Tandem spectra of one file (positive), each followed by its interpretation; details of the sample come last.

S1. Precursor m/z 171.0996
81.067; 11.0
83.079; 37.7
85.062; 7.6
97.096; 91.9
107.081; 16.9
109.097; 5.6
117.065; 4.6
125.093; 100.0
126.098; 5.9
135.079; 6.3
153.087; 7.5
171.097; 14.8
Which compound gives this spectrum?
The ion is C9H15O3+. This scan alone may not settle the call. Much of the strong signal is not assigned to this ion. Eluted at 2.8 min.

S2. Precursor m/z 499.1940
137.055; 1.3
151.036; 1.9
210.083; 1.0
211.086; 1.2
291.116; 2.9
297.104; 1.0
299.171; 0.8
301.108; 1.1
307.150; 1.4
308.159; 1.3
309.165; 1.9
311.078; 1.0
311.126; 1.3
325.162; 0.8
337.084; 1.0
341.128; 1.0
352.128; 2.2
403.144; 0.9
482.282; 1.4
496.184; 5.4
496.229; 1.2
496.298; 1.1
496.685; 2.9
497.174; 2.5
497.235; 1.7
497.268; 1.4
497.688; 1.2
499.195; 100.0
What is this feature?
The ion is C25H32NaO9+. Another ion of the same compound would help confirm this. Eluted at 2.8 min.

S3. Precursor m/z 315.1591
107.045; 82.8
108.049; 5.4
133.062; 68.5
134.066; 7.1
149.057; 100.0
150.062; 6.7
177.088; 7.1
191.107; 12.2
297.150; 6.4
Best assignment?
Ion formula probably C19H23O4+. This scan alone may not settle the call. Much of the strong signal is not assigned to this ion. Eluted at 2.8 min.

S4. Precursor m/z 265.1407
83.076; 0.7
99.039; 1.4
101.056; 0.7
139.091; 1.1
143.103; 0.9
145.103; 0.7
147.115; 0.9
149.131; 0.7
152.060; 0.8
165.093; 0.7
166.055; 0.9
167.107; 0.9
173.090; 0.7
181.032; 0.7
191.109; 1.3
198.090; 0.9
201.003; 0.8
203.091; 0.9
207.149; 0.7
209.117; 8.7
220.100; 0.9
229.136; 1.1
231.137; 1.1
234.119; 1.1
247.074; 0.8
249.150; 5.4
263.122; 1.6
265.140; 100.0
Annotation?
Ion formula probably C15H21O4+. This scan alone may not settle the call. Eluted at 2.8 min.

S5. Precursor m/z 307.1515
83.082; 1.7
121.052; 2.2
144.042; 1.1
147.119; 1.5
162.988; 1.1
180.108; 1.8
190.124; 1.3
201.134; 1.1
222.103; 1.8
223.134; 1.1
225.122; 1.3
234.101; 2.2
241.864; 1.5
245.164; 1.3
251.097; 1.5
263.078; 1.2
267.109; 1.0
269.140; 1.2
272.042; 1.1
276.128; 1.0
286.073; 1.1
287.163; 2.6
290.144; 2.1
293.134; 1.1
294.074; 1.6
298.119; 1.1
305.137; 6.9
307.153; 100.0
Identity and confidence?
Ion formula probably C15H24NaO5+. This scan alone may not settle the call. Eluted at 2.8 min.

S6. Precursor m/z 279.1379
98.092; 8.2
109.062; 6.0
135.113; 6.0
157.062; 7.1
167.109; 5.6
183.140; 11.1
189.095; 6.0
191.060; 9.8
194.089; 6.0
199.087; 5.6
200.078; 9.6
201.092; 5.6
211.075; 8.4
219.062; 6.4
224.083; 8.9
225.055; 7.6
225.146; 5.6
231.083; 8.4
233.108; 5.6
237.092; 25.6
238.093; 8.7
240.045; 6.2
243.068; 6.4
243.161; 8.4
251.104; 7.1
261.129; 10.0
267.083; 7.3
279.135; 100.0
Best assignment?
Ion formula probably C19H19O2+. Eluted at 2.9 min.

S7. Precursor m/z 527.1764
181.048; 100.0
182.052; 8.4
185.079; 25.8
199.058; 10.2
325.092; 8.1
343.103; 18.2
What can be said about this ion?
[M+H]+ of C24H30O13; a weak lead is COc1cc(C(=O)OCC2OC(Oc3cc(OC)c(OC)c(OC)c3)C(O)C(O)C2O)cc(OC)c1O or something close to it. Eluted at 2.9 min.
Candidates for C24H30O13 [M+H]+, with the chance of each: COc1cc(C(=O)OCC2OC(Oc3cc(OC)c(OC)c(OC)c3)C(O)C(O)C2O)cc(OC)c1O: 12%; COc1cc(OC)c(OC2OC(COC(=O)c3cc(OC)c(O)c(OC)c3)C(O)C(O)C2O)c(OC)c1 (in silico): 4%; something else: 84%
Peak formulas, by exact mass: 343.103 C15H19O9+; 325.092 C15H17O8+; 199.058 C9H11O5+; 185.079 C9H13O4+; 181.048 C9H9O4+

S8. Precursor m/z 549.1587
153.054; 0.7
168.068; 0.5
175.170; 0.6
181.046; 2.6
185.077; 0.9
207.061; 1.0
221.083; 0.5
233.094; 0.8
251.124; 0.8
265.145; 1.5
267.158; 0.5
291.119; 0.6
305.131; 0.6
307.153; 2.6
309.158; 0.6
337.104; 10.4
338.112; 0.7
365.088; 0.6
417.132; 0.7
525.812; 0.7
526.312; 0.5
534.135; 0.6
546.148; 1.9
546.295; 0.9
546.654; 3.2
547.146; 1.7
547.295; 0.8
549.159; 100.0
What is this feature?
Likely formula C24H30O13 ([M+Na]+, ion C24H30NaO13+). Another ion of the same compound would help confirm this. Eluted at 2.9 min.
Peak formulas, by exact mass: 549.159 C24H30NaO13+ (precursor); 365.088 C17H17O9+; 337.104 C18H18NaO5+; 265.145 C15H21O4+; 207.061 C9H12NaO4+; 185.077 C7H14NaO4+; 181.046 C7H10NaO4+; 175.170 C10H23O2+; 153.054 C8H9O3+

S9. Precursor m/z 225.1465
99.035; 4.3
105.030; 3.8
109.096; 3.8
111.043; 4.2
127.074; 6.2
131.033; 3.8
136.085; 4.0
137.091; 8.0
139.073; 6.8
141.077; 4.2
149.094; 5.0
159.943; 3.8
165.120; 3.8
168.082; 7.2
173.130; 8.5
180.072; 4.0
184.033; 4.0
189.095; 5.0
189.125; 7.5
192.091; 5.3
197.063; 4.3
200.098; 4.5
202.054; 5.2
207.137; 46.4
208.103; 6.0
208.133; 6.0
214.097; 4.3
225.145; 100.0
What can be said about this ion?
Likely formula C13H20O3 ([M+H]+, ion C13H21O3+). This scan alone may not settle the call. Eluted at 2.9 min.
Candidates for C13H20O3 [M+H]+, with the chance of each: Annuionone A, CC(=O)CCC1C2(C)COC1(C)CC(=O)C2: 6%; CC1OC2(CCC3CCC(=O)C32C)OC1C: 6%; something else: 88%
Peak formulas, by exact mass: 225.145 C13H21O3+ (precursor); 207.137 C13H19O2+ loss of H2O; 189.125 C13H17O+ loss of 2 H2O; 149.094 C10H13O+ loss of C3H8O2; 127.074 C7H11O2+ loss of C6H10O; 111.043 C6H7O2+

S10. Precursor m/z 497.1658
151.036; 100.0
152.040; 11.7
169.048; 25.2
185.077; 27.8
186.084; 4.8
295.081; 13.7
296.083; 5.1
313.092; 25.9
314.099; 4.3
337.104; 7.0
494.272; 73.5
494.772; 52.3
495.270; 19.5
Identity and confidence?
Ion formula probably C23H29O12+. Much of the strong signal is not assigned to this ion. Eluted at 2.9 min.

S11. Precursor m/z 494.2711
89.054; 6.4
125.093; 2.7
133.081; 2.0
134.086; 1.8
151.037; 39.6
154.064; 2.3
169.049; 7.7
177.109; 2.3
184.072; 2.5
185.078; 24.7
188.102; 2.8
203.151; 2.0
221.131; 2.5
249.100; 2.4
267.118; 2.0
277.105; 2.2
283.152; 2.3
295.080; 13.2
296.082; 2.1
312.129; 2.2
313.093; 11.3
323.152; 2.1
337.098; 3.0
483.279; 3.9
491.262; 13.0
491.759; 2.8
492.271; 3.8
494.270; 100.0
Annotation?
Ion formula probably C26H40NO8+. Another ion of the same compound would help confirm this. Eluted at 2.9 min.
Peak formulas, by exact mass: 494.270 C26H40NO8+ (precursor); 313.093 C14H17O8+; 295.080 C14H15O7+; 283.152 C15H23O5+; 277.105 C15H17O5+; 267.118 C21H15+; 221.131 C17H17+; 169.049 C8H9O4+; 154.064 C11H8N+; 151.037 C8H7O3+

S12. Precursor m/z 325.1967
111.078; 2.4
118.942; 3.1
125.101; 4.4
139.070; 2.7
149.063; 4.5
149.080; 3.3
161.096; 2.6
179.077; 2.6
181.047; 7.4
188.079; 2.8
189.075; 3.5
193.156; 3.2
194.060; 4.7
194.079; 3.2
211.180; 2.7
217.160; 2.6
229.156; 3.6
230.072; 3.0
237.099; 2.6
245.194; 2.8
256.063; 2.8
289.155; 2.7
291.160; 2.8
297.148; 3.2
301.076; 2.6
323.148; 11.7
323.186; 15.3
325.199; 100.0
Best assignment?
Ion formula probably C16H30NaO5+. This scan alone may not settle the call. Eluted at 2.9 min.

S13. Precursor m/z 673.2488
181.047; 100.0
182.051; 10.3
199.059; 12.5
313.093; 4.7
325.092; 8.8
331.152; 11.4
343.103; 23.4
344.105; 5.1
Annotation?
Ion formula probably C34H41O14+. Class: Tannins. Eluted at 3.0 min.
Peak formulas, by exact mass: 343.103 C15H19O9+; 331.152 C19H23O5+; 325.092 C15H17O8+; 313.093 C14H17O8+; 199.059 C9H11O5+; 181.047 C9H9O4+

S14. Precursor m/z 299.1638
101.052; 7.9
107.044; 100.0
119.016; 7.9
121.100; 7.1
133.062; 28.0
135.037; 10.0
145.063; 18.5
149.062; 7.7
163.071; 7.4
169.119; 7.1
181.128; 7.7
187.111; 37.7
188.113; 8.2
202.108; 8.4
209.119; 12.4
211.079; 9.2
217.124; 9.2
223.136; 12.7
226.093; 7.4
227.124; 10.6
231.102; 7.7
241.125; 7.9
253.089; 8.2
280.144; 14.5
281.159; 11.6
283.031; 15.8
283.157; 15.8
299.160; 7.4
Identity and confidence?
The ion is C19H23O3+. Much of the strong signal is not assigned to this ion. Eluted at 3.0 min.

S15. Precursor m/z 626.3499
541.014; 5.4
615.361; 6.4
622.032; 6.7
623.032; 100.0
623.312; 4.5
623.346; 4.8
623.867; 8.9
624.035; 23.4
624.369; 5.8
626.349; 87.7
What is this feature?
Ion formula probably C32H52NO11+. This scan alone may not settle the call. Eluted at 3.0 min.

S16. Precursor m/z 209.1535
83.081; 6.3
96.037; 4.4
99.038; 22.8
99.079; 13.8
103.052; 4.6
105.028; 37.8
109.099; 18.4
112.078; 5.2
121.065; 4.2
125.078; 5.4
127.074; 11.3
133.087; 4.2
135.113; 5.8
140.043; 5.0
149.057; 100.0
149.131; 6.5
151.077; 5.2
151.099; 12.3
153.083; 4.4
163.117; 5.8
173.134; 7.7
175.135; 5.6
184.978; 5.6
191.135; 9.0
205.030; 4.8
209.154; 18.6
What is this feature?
The ion is C13H21O2+. This scan alone may not settle the call. Much of the strong signal is not assigned to this ion. Eluted at 3.1 min.

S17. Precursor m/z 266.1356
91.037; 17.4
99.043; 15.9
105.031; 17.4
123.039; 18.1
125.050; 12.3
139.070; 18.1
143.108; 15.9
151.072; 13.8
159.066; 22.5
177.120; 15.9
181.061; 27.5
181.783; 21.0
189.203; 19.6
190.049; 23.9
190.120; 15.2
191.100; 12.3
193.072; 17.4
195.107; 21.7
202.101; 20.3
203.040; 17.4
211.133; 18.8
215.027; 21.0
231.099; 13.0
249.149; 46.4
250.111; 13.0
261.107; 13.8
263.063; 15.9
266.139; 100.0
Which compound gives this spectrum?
Ion formula probably C12H21NNaO4+. Another ion of the same compound would help confirm this. Eluted at 3.1 min.

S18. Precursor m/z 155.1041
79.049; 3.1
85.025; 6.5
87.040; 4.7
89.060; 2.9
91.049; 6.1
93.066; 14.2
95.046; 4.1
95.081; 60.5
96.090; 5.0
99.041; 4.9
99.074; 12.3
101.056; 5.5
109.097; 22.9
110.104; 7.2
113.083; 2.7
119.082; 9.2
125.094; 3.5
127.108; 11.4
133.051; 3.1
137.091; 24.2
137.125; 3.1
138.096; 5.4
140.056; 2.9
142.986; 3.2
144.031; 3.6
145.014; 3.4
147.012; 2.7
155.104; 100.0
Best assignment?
Losses from the precursor: CO to 127.108, 2 H2O to 119.082, CH2O2 to 109.097. Eluted at 3.1 min.

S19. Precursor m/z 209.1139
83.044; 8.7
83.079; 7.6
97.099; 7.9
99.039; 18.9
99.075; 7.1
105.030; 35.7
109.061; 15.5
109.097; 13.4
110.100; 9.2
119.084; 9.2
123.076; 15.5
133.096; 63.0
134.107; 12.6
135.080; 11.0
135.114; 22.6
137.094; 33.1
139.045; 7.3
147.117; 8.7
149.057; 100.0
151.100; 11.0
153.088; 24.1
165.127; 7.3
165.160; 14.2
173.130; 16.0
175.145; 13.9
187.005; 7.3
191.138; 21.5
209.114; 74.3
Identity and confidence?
Ion formula probably C10H18NaO3+. This scan alone may not settle the call. Eluted at 3.1 min.
Peak formulas, by exact mass: 209.114 C10H18NaO3+ (precursor); 153.088 C7H14NaO2+ loss of C3H4O; 149.057 C7H10NaO2+ loss of C3H8O; 137.094 C7H14NaO+ loss of C3H4O2; 135.080 C9H11O+ loss of CH7NaO2; 109.061 C5H10NaO+; 105.030 C5H6NaO+

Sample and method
Species: Homo sapiens
Mass spectrometer: maXis
Study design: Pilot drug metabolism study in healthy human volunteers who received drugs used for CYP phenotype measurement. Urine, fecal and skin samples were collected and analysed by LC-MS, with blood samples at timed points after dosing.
Sample metadata: material: skin; clinical group: healthy
Dataset: DrugMetabolism
Tags: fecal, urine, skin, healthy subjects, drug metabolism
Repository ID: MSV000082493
